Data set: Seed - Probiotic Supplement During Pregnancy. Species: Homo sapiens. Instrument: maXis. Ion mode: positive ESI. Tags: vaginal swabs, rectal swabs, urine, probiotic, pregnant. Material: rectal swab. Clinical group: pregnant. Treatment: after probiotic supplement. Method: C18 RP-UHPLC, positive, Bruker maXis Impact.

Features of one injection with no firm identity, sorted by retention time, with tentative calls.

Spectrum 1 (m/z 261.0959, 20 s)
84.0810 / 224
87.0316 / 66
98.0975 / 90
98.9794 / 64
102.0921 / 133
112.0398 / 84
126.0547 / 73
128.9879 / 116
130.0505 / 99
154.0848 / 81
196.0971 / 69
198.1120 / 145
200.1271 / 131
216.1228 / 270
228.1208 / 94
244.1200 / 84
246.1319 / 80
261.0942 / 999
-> Low-mass fragments fit 126.0547 C6H8NO2+, 112.0398 C5H6NO2+, 84.0810 C5H10N+. Possible markers: 84.0810 (lysine or pipecolate immonium). No formula scored well. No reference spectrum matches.

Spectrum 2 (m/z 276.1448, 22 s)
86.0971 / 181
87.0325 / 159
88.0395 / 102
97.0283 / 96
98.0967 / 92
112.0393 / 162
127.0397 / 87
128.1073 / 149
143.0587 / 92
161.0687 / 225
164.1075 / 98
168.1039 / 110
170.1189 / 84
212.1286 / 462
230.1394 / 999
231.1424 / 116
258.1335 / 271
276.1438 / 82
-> Neutral losses: CH2O2 to 230.1394, CH2O2 + H2O to 212.1286. Low-mass fragments fit 128.1073 C7H14NO+, 112.0393 C5H6NO2+, 98.0967 C6H12N+, 97.0283 C5H5O2+, 88.0395 C3H6NO2+. No formula scored well. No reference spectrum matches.

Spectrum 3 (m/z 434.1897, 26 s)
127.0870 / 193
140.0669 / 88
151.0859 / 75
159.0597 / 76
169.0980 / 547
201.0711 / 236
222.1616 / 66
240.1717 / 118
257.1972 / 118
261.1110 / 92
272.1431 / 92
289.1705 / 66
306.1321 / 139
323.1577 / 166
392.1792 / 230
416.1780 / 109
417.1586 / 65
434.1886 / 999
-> C17H32N5O4S2+; most likely C17H31N5O4S2 as [M+H]+. No structure assigned. This scan alone may not settle the call. Estimated probability 0.71.
Annotated peaks: 127.0870 C6H11N2O+ | 151.0859 C8H11N2O+ | 222.1616 C14H22O2+• | 257.1972 C12H25N4O2+ | 272.1431 C12H22N3O2S+ | 416.1780 C17H30N5O3S2+ (loss of H2O) | 434.1886 C17H32N5O4S2+ precursor

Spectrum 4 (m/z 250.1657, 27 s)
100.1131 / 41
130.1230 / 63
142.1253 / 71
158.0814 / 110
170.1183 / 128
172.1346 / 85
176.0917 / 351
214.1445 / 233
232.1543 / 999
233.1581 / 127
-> Neutral losses: 2 H2O to 214.1445. Low-mass fragments fit 130.1230 C7H16NO+. No formula scored well. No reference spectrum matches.

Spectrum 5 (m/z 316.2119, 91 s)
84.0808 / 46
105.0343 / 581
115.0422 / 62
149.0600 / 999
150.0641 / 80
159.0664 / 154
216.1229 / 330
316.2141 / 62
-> C16H30NO5+; most likely C16H29NO5 as [M+H]+. No structure assigned. This scan alone may not settle the call. Estimated probability 0.78.
Possible structures for C16H29NO5 [M+H]+ (probability): 0.29 COC(=O)CCC(=O)OCCN1C(C)(C)CC(O)CC1(C)C | 0.05 C=C(CC(=O)OC)OOCCN1C(C)(C)CC(O)CC1(C)C | 0.03 COC(=O)CCC(=O)OCCN1C(C)(C)CCC(O)C1(C)C | 0.63 something else
Annotated peaks: 84.0808 C5H10N+ | 149.0600 C9H9O2+ | 216.1229 C10H18NO4+ | 316.2141 C16H30NO5+ precursor

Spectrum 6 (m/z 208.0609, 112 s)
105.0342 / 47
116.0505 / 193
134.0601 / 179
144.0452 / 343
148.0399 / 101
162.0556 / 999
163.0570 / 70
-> Neutral losses: CH2O2 to 162.0556, C2H4O2 to 148.0399, CH2O2 + H2O to 144.0452, C2H2O3 to 134.0601. No formula scored well. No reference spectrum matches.

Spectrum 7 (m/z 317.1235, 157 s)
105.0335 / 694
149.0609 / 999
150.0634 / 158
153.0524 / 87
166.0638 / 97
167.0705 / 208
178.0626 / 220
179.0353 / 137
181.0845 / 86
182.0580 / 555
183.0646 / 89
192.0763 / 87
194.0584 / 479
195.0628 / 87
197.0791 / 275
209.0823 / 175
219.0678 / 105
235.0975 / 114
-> Tentative composition C14H21O8+. This scan alone may not settle the call.

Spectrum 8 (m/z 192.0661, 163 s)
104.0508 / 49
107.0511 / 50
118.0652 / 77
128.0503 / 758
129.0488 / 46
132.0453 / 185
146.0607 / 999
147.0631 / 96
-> Neutral losses: CH2O2 to 146.0607, C2H4O2 to 132.0453, CH2O2 + H2O to 128.0503. Low-mass fragments fit 118.0652 C8H8N+. No formula scored well. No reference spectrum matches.

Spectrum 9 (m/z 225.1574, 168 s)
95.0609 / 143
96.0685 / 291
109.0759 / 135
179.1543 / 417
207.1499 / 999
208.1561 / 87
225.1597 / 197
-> Ion formula C12H21N2O2+; adduct and structure open.

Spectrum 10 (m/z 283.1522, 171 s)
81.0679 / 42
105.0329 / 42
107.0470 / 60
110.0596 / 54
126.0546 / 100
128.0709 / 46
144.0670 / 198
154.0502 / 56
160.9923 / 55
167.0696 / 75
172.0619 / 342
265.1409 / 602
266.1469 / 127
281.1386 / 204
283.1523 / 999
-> Low-mass fragments fit 110.0596 C6H8NO+. No formula scored well. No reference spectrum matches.

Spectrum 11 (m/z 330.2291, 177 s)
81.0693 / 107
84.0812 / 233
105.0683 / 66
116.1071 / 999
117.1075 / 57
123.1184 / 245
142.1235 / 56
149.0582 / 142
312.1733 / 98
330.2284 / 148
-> Low-mass fragments fit 116.1071 C6H14NO+, 84.0812 C5H10N+, 81.0693 C6H9+. Possible markers: 84.0812 (lysine or pipecolate immonium). Ranked ion formulas (unconfirmed): C16H33N3O2P+ (score 0.10, explains 59%). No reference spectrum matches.

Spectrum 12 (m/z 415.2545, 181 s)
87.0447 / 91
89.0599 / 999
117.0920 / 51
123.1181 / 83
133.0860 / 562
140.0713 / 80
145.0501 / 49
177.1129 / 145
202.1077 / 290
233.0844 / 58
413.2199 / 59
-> Low-mass fragments fit 133.0860 C6H13O3+, 89.0599 C4H9O2+. Possible markers: 133.0860 (polyethylene glycol unit), 89.0599 (polyethylene glycol unit). No formula scored well. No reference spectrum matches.

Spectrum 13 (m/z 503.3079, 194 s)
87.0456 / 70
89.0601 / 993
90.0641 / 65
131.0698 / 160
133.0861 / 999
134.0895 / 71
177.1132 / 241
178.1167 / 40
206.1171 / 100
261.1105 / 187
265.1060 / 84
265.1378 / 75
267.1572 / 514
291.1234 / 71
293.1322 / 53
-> Low-mass fragments fit 133.0861 C6H13O3+, 131.0698 C6H11O3+, 89.0601 C4H9O2+. Possible markers: 133.0861 (polyethylene glycol unit), 89.0601 (polyethylene glycol unit). No formula scored well. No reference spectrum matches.

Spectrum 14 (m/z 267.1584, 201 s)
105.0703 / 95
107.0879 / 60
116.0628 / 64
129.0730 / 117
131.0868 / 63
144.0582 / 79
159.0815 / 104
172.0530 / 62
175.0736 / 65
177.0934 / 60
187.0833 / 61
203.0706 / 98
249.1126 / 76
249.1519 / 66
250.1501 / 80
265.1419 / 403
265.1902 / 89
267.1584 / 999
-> Tentative composition C15H23O4+.

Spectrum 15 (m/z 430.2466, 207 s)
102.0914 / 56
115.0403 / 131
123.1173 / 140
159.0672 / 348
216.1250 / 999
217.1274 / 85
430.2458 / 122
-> Low-mass fragments fit 123.1173 C9H15+, 102.0914 C5H12NO+. No formula scored well. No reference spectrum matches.

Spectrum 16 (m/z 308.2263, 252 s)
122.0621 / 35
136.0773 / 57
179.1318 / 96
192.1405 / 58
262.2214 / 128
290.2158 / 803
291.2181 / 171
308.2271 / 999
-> Neutral losses: H2O to 290.2158, CH2O2 to 262.2214. No formula scored well. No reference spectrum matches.

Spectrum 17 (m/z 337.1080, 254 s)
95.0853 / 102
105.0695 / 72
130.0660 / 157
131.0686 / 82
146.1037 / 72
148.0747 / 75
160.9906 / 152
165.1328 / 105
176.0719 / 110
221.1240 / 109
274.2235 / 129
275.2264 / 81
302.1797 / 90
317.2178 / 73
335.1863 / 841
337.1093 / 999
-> Low-mass fragments fit 105.0695 C8H9+, 95.0853 C7H11+. No formula scored well. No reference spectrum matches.

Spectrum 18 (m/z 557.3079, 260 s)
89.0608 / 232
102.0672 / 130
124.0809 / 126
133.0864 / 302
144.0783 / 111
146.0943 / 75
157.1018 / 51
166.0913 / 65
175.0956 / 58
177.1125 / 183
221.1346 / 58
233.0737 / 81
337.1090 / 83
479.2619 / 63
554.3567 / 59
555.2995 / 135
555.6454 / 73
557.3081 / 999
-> Neutral losses: C6H6 to 479.2619. Low-mass fragments fit 133.0864 C6H13O3+. Possible markers: 133.0864 (polyethylene glycol unit). No formula scored well. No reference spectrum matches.

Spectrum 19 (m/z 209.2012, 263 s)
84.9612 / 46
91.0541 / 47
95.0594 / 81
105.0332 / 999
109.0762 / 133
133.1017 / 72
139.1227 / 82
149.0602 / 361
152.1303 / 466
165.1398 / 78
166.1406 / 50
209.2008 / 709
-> C13H25N2+; most likely C13H24N2 as [M+H]+. No structure assigned. Much of the strong signal is not assigned to this ion.

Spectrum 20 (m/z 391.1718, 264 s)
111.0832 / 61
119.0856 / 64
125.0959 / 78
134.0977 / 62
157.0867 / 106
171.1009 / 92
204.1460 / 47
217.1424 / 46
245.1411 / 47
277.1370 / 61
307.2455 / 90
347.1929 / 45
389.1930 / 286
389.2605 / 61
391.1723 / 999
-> Low-mass fragments fit 125.0959 C8H13O+, 119.0856 C9H11+. No formula scored well. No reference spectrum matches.

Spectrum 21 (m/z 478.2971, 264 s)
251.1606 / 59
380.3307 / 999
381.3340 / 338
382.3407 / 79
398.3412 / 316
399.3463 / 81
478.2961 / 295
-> Tentative composition C27H44NO4S+. Estimated probability 0.63.
Annotated peaks: 380.3307 C27H42N+ (loss of H2O4S) | 398.3412 C27H44NO+ (loss of SO3) | 478.2961 C27H44NO4S+ precursor

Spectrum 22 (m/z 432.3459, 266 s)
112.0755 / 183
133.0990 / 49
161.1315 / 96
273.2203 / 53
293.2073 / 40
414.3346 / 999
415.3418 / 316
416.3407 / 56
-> [M+H]+ of C27H45NO3; a weak lead is CC1CNC2C(C)C3C(CC4C5CCC6CC(O)CCC6(C)C5CCC43C)OC2(O)C1 or something close to it. Estimated probability 0.51.
Possible structures for C27H45NO3 [M+H]+ (probability): 0.35 CC1CNC2C(C)C3C(CC4C5CCC6CC(O)CCC6(C)C5CCC43C)OC2(O)C1 | 0.06 CC1CNC2(CC1O)OC1CC3C4CCC5CC(O)CCC5(C)C4CCC3(C)C1C2C | 0.03 Peimine, CC1CCC2N(C1)CC1C3CC4C(CC(O)C5CC(O)CCC54C)C3CCC1C2(C)O | 0.56 something else
Annotated peaks: 112.0755 C6H10NO+ | 161.1315 C12H17+ | 273.2203 C19H29O+ | 414.3346 C27H44NO2+ (loss of H2O) | 415.3418 C27H45NO2+•

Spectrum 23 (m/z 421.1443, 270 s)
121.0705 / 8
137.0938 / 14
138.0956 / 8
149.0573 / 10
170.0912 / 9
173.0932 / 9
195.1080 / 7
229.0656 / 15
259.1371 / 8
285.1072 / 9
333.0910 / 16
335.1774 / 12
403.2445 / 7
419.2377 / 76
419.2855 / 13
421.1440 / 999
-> Tentative composition C19H26NaO9+. Another ion of the same compound would help confirm this.

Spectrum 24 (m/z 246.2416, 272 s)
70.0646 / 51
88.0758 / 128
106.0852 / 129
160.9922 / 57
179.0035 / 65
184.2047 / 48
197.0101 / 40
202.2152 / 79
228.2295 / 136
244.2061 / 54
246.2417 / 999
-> Ion formula C14H32NO2+; adduct and structure open. This scan alone may not settle the call. Estimated probability 0.97.
Possible structures (probability): 0.23 Myristic acid, CCCCCCCCCCCCCC(=O)O as [M+NH4]+ | 0.07 2-[decyl(2-hydroxyethyl)amino]ethanol, CCCCCCCCCCN(CCO)CCO as [M+H]+ | 0.70 something else
Annotated peaks: 70.0646 C4H8N+ | 88.0758 C4H10NO+ | 106.0852 C4H12NO2+ | 184.2047 C12H26N+ (loss of C2H6O2) | 202.2152 C12H28NO+ (loss of C2H4O) | 246.2417 C14H32NO2+ precursor

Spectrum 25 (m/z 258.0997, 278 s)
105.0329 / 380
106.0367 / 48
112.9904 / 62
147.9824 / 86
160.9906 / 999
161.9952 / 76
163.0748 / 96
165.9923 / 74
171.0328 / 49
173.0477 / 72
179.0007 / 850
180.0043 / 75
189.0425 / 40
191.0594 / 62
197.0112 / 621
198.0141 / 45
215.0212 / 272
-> Likely metal adduct ion. Estimated probability 0.55.
